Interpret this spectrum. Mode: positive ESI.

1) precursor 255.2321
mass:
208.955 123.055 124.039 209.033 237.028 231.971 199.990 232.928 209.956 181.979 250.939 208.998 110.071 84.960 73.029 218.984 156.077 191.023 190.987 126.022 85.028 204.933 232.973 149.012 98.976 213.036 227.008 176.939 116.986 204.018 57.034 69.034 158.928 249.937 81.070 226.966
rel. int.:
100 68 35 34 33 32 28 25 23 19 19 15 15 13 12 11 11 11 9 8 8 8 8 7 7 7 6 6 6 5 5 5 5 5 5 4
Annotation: Ion formula C16H31O2+; adduct and structure open. A better scan would help confirm this. Much of the strong signal is not assigned to this ion. Elutes at 0.2 min.

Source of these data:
Sample origin: Alternaria
Instrument: Q Exactive
Study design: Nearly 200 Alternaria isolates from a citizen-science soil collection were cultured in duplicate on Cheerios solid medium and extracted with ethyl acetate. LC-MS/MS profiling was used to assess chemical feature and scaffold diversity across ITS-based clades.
Extract: ethyl acetate
Time: 3 weeks
Material: fungal culture extract
Method: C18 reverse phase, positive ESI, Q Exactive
Study: Chemical and Genetic Fungal Diversity
